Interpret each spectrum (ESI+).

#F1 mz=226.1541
97.081 7
107.051 11
112.075 27 C6H10NO+ loss of C5H10N2O
125.015 9
128.070 8 C6H10NO2+ loss of C5H10N2
137.012 5
142.071 5
153.057 5
156.102 100 C8H14NO2+ loss of C3H6N2
166.045 6
170.079 13
175.096 5
178.133 6 C10H16N3+ loss of CH4O2
187.107 5
190.123 7
190.974 5
199.147 15
Which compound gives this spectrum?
Likely formula C11H19N3O2 ([M+H]+, ion C11H20N3O2+). Class: Carboxylic acids and derivatives. A better scan would help confirm this. Elutes at 0.4 min.
Possible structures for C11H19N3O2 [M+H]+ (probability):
NCCCCC1NC(=O)C2CCCN2C1=O, p=35%
other, p=65%

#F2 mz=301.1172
105.068 10 C8H9+ loss of C8H8N2O4
120.046 15
129.073 9
144.088 9
162.054 28 C9H8NO2+ loss of C7H9NO2
169.089 10
179.070 20 C10H11O3+ loss of C6H6N2O
184.106 11
187.042 10
197.045 11
197.067 12
198.080 17
199.087 11 C12H11N2O+ loss of C4H6O3
199.125 14
200.066 10
210.089 36 C14H12NO+ loss of C2H5NO3
212.070 10 C13H10NO2+ loss of C3H7NO2
212.098 31
213.106 39
221.104 10
225.055 16 C14H9O3+ loss of C2H8N2O
226.075 68
227.052 10
227.083 29 C13H11N2O2+ loss of C3H6O2
227.120 38
228.098 38
229.075 13 C16H9N2+ loss of H8O4
229.107 14
239.080 14 C14H11N2O2+ loss of C2H6O2
240.088 47
241.057 47
241.097 78 C14H13N2O2+ loss of C2H4O2
242.100 23
255.111 100 C15H15N2O2+ loss of CH2O2
256.101 41
283.121 10
Best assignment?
Likely formula C16H16N2O4 ([M+H]+, ion C16H17N2O4+). Elutes at 3.3 min.

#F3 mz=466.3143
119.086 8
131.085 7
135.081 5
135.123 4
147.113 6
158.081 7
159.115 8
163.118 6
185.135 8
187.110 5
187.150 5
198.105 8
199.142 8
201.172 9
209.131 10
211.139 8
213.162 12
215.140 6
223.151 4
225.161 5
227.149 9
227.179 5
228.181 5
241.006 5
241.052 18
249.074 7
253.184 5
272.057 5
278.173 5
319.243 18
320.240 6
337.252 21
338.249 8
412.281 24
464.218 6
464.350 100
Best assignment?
Ion formula C26H44NO6+; adduct and structure open. Elutes at 4.6 min.

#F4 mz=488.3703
105.072 15
107.086 16 C8H11+
119.087 17
146.103 12
147.116 18 C11H15+
149.096 12 C10H13O+
159.119 17
161.129 31
163.113 13 C11H15O+
173.130 21
175.150 17
183.116 17 C14H15+
185.134 13 C14H17+
187.106 17
187.147 24 C14H19+
196.100 15
201.163 21 C15H21+
208.167 13 C13H22NO+
215.178 16 C16H23+
221.154 13 C14H21O2+
241.053 31
253.053 14
255.209 62 C19H27+
273.188 18
273.221 80 C19H29O+
274.236 12 C15H32NO3+
387.084 13
395.301 32
441.304 24
459.331 40
460.333 16
469.341 15
470.343 13
486.301 13
486.363 51
488.369 100
Best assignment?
Ion formula probably C30H50NO4+. Elutes at 4.5 min.

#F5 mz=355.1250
95.084 8
109.075 5
115.113 7
126.132 6
131.053 7
134.095 5
137.099 12
166.122 6 C10H16NO+ loss of C7H4NNaO4
167.037 5
169.055 7
171.046 30
177.088 7
178.094 5
182.118 17 C10H16NO2+ loss of C7H4NNaO3
184.130 16
187.037 9 C9H8NaO3+ loss of C8H12N2O2
189.132 6
192.068 6
197.047 7
221.151 11
224.134 7
224.997 5
225.054 100 C14H9O3+ loss of C3H11N2NaO2
226.061 23
241.049 26 C14H9O4+ loss of C3H11N2NaO
254.136 7
255.103 10 C16H15O3+ loss of CH5N2NaO2
262.105 5
271.063 10
282.174 7
291.210 5
299.035 5
306.062 5
307.058 6
323.080 5
338.176 5
What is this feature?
Ion formula probably C17H20N2NaO5+. Another ion of the same compound would help confirm this. Elutes at 3.7 min.

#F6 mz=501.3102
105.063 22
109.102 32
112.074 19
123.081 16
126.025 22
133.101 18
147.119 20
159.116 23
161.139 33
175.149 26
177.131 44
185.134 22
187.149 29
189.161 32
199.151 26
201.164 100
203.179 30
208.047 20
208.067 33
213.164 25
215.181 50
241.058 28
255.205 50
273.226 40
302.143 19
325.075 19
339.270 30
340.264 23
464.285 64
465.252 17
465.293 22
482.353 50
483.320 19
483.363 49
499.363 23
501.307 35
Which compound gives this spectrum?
Mass differences fit 2 H2O to 465.293. Low-mass fragments fit 161.139 C6H17N4O+, 123.081 C8H11O+, 109.102 C8H13+. Formula: undetermined. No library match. Elutes at 4.8 min.

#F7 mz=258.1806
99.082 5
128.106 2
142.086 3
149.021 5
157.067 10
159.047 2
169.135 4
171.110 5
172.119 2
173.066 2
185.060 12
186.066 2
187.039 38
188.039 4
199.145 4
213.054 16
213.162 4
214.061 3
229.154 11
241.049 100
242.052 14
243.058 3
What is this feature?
Ion formula probably C12H24N3O3+. Another ion of the same compound would help confirm this. Some main peaks are unassigned, so the spectrum may be mixed. Elutes at 2.7 min.

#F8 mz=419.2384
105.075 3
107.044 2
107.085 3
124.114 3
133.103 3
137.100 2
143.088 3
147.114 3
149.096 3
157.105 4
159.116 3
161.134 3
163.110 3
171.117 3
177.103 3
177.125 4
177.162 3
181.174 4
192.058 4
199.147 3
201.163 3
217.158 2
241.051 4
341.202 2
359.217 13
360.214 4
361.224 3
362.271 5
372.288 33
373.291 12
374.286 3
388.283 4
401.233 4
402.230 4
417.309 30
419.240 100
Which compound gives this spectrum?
Ion formula probably C22H36NaO6+. A better scan would help confirm this. Elutes at 4.5 min.

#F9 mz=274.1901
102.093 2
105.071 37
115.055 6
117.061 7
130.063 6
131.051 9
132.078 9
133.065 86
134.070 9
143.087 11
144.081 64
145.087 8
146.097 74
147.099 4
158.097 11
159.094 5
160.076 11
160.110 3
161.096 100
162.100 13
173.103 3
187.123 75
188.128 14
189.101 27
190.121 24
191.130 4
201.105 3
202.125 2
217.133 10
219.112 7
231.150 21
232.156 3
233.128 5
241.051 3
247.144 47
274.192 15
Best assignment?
Low-mass fragments fit 146.097 C10H12N+, 144.081 C10H10N+, 115.055 C9H7+, 105.071 C8H9+. Tentative formulas, best first: C16H24N3O+ (75% of fragment height). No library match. Elutes at 3.2 min.

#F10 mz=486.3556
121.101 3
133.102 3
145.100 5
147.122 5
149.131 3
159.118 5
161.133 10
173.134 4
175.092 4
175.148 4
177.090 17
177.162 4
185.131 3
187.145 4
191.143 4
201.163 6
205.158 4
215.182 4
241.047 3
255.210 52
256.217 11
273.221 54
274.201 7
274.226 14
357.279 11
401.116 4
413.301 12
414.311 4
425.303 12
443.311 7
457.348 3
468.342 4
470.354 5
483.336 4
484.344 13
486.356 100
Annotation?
Tentative formulas, best first: C30H48NO4+ (81% of fragment height). Under C30H48NO4+: fragment formulas: 468.342 C30H46NO3+, 443.311 C28H43O4+, 425.303 C28H41O3+, 413.301 C27H41O3+, 357.279 C24H37O2+, 274.201 C14H28NO4+, 273.221 C19H29O+, 255.210 C19H27+, 205.158 C14H21O+, 201.163 C15H21+, 191.143 C13H19O+, 185.131 C14H17+, 177.162 C13H21+, 177.090 C11H13O2+, 175.148 C13H19+, 161.133 C12H17+, 149.131 C11H17+, 145.100 C11H13+, 133.102 C10H13+, 121.101 C9H13+. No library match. Elutes at 4.7 min.

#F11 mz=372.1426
132.100 3
164.072 2
185.062 3
187.036 16
213.055 6 C13H9O3+ loss of C7H13NO3
225.013 2
241.049 100 C14H9O4+ loss of C6H13NO2
242.020 2
242.054 14
243.058 2
253.046 3
283.077 3
324.193 2
What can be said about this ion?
Ion formula probably C20H22NO6+. Elutes at 3.4 min.

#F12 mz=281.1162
95.083 7
103.057 8
105.072 21
108.053 6
115.054 11 C9H7+ loss of C9H10O3
131.053 6
133.064 100 C9H9O+ loss of C9H8O2
134.071 7
149.030 10
149.060 12 C9H9O2+ loss of C9H8O
150.057 7
157.102 13
159.118 6
161.132 9
169.156 7
171.107 6
175.160 5
185.140 6
195.119 5
195.184 6
197.129 8
198.131 8
199.996 10
200.979 7
207.077 10
209.123 6
213.049 8
217.098 7
218.007 8
225.054 10 C14H9O3+ loss of C4H8
235.114 7
245.098 20
263.097 16
264.110 7
272.983 23
279.195 5
What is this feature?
Likely formula C18H16O3 ([M+H]+, ion C18H17O3+). Elutes at 4.3 min.
Possible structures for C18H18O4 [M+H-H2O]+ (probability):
Enterolactone, O=C1OCC(Cc2cccc(O)c2)C1Cc1cccc(O)c1, p=11%
other, p=89%

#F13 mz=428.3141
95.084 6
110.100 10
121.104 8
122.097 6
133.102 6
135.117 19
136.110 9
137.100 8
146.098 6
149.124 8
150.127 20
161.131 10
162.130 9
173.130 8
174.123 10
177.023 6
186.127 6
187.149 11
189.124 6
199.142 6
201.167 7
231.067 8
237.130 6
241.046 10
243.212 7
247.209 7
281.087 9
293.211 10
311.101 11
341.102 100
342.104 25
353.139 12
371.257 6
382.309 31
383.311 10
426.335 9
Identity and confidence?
Ion formula probably C27H42NO3+. A better scan would help confirm this. Elutes at 4.6 min.

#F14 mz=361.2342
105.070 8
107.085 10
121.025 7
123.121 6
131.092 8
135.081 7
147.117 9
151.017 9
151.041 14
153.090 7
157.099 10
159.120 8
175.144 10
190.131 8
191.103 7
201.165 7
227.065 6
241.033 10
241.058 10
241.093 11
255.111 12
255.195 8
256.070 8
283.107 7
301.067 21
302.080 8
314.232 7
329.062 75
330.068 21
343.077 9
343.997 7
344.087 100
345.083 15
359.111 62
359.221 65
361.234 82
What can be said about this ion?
Low-mass fragments fit 147.117 C11H15+, 105.070 C8H9+. Formula: undetermined. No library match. Elutes at 4.5 min.

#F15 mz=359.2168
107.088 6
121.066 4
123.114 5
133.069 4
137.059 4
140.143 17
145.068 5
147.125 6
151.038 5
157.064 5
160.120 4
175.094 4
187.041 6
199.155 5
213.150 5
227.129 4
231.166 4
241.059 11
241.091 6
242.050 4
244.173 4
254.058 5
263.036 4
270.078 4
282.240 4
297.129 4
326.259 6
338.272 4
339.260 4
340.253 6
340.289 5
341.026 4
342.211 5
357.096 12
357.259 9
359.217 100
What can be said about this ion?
Ion formula probably C22H31O4+. A better scan would help confirm this. Elutes at 4.2 min.

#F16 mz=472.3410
121.102 8 C9H13+
133.102 6
134.102 5
145.102 5 C11H13+
147.118 16 C11H15+
159.120 7
161.110 6
161.137 6
173.133 9 C13H17+
177.090 33 C11H13O2+
178.094 9
180.103 13 C10H14NO2+
185.128 10
195.101 11 C11H15O3+
229.194 5 C17H25+
241.052 7
255.210 81 C19H27+
256.214 18
273.222 97 C19H29O+ loss of C10H17NO3
274.224 16
357.242 5 C23H33O3+ loss of C6H13NO
357.276 8 C24H37O2+ loss of C5H9NO2
358.281 6
387.106 9
401.119 7
413.298 7
425.301 24 C28H41O3+ loss of CH5NO
426.305 8
426.336 10 C28H44NO2+ loss of CH2O2
443.316 32 C28H43O4+ loss of CH3N
444.329 6
452.318 10
454.323 13
455.320 5
470.328 13
472.340 100 C29H46NO4+ (precursor)
What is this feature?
Ion formula probably C29H46NO4+. Elutes at 4.6 min.

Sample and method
Source given for the study: animalia
Instrument: maXis
Preparation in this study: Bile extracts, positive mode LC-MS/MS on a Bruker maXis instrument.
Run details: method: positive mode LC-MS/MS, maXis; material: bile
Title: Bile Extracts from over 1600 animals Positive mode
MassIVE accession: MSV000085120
